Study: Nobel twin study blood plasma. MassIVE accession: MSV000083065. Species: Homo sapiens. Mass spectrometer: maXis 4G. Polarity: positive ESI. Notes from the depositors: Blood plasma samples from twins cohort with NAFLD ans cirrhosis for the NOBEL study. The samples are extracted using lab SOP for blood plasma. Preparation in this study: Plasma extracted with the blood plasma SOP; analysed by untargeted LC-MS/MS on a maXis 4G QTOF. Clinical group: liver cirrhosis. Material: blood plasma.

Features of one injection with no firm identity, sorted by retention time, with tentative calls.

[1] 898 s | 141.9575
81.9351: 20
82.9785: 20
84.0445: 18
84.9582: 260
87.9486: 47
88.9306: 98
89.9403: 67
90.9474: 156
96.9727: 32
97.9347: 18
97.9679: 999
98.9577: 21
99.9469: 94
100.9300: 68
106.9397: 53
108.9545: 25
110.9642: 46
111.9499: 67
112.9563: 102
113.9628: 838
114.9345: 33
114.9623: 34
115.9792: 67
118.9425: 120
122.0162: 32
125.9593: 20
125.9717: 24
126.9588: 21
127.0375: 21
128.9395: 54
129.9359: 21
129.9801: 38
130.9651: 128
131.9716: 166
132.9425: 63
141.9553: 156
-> Likely inorganic or metal-containing ion.

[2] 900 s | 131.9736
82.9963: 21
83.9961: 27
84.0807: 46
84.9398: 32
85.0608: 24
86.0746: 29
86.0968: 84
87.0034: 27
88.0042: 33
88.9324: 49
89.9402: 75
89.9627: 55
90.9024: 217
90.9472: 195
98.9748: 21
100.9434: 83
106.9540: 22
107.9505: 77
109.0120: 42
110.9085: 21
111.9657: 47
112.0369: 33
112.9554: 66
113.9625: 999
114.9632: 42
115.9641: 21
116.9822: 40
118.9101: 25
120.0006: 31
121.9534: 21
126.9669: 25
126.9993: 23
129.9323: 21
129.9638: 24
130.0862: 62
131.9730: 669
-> Likely inorganic or metal-containing ion.

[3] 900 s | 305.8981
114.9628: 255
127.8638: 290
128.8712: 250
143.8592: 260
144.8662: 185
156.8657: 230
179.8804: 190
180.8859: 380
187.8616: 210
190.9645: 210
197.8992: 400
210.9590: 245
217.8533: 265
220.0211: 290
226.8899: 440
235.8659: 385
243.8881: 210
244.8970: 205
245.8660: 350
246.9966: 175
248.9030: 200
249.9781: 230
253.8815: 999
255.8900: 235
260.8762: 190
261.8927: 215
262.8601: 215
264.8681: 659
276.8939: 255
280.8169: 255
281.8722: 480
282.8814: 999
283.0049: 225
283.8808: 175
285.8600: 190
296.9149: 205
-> Likely inorganic or metal-containing ion.
